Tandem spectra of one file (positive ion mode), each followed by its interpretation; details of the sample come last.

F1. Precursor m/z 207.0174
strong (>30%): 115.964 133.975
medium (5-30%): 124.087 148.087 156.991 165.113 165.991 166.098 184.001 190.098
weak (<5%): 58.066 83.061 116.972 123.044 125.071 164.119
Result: Not annotated. Retention 9.2 min.

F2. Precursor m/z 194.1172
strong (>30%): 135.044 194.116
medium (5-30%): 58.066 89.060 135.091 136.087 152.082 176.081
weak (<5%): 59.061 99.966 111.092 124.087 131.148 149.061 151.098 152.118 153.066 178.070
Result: Ranked ion formulas (unconfirmed): C11H16NO2+ (32% of fragment height). Precursor loses C3H9N to 135.044. Low-mass fragments fit 135.091 C8H11N2+, 89.060 C4H9O2+, 58.066 C3H8N+. Retention 9.3 min.

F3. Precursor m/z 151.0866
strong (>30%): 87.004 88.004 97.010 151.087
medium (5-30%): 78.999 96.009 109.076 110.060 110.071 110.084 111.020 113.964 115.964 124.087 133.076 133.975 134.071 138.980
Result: Best ion formula, uncertain: C8H11N2O+. Retention 9.3 min.

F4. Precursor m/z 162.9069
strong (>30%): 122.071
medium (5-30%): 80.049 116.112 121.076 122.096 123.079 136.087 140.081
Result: No confident match or formula. Retention 9.4 min.

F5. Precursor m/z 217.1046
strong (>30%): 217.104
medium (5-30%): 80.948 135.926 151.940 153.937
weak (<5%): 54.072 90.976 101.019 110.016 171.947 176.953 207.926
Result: Reads as inorganic or metal-containing ion. Retention 9.0 min.

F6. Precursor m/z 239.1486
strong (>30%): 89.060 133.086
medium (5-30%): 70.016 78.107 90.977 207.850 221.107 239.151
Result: Likely pentaethylene glycol, OCCOCCOCCOCCOCCO (C10H22O6, [M+H]+). Likely class: Organooxygen compounds. Retention 9.3 min.
Candidates for C10H22O6 [M+H]+, with the chance of each: pentaethylene glycol, OCCOCCOCCOCCOCCO 88%; none of these 12%

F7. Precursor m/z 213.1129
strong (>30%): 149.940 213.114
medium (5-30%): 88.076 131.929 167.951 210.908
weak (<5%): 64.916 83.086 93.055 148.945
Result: Reads as inorganic or metal-containing ion. This scan alone may not settle the call. Retention 9.1 min.

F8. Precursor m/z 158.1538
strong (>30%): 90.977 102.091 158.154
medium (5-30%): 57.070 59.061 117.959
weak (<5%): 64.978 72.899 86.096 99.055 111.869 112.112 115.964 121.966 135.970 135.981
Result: Likely formula C9H19NO ([M+H]+, ion C9H20NO+). Retention 9.1 min.

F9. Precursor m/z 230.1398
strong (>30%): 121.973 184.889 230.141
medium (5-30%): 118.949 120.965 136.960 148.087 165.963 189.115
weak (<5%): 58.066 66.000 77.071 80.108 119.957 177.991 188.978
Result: Best ion formula, uncertain: C12H16N5+. Another ion of the same compound would help confirm this. Retention 9.2 min.

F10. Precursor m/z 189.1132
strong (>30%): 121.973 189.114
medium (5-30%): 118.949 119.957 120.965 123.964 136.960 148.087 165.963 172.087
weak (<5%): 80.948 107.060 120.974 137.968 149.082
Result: Reads as inorganic or metal-containing ion. Retention 9.2 min.

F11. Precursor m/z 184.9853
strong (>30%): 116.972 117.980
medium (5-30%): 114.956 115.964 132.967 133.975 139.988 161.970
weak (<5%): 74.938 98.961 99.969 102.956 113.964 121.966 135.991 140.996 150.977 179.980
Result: Reads as inorganic or metal-containing ion. Retention 9.3 min.

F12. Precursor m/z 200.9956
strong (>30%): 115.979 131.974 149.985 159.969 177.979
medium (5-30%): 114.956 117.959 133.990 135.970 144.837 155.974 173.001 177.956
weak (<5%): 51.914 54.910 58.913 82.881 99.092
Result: Reads as inorganic or metal-containing ion. Retention 9.0 min.

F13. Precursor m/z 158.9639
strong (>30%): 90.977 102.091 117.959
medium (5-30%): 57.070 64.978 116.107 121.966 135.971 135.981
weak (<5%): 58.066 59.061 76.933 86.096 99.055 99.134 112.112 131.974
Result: Reads as inorganic or metal-containing ion. This scan alone may not settle the call. Retention 9.1 min.

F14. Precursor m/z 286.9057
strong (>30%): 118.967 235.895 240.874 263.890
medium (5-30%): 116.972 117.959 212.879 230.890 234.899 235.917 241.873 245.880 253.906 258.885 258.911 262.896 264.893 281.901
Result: Reads as inorganic or metal-containing ion. Retention 9.2 min.

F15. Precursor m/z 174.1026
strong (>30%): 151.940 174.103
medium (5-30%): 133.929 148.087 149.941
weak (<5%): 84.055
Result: Best ion formula, uncertain: C10H12N3+. This scan alone may not settle the call. Retention 9.2 min.

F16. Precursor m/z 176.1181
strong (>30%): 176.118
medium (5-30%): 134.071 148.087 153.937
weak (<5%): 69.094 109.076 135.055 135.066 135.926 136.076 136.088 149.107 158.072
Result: Best ion formula, uncertain: C10H14N3+. Retention 9.2 min.

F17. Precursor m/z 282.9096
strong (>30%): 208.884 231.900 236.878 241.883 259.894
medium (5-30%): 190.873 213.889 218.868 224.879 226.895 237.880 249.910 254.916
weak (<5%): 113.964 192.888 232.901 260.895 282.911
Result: Reads as inorganic or metal-containing ion. Retention 9.1 min.

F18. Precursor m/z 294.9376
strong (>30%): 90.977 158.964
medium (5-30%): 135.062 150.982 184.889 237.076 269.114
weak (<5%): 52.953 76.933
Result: Reads as inorganic or metal-containing ion. Retention 9.3 min.

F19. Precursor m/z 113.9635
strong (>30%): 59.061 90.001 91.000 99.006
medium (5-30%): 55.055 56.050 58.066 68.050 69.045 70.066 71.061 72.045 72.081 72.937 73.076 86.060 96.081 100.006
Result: Not annotated. Retention 9.2 min.

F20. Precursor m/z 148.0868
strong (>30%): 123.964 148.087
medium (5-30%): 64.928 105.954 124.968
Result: Best ion formula, uncertain: C8H10N3+. The call may need more than this one scan. Much of the strong signal is not assigned to this ion. Retention 9.1 min.

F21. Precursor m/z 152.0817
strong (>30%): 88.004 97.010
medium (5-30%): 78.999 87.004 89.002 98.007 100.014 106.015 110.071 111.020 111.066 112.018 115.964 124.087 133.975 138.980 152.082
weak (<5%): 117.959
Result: Best ion formula, uncertain: C7H10N3O+. This scan alone may not settle the call. Much of the strong signal is not assigned to this ion. Retention 9.1 min.

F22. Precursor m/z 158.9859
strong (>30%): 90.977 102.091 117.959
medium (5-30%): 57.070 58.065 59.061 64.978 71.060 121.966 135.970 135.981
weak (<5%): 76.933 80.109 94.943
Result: Reads as inorganic or metal-containing ion. Retention 9.1 min.

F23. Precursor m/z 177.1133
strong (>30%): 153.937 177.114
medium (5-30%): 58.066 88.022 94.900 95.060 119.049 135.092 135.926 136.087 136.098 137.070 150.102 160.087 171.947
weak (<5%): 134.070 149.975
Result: Ion formula C9H13N4+; adduct and structure open. Another ion of the same compound would help confirm this. Retention 9.0 min.

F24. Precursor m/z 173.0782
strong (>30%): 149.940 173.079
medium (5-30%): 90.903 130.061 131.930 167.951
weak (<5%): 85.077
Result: Best ion formula, uncertain: C6H14NaO4+. Retention 9.3 min.

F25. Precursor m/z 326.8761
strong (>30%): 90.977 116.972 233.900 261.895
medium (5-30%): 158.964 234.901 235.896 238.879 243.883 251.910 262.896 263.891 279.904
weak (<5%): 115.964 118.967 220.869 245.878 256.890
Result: Reads as inorganic or metal-containing ion. Retention 9.0 min.

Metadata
Source: Rattus norvegicus
Instrument: maXis
Sample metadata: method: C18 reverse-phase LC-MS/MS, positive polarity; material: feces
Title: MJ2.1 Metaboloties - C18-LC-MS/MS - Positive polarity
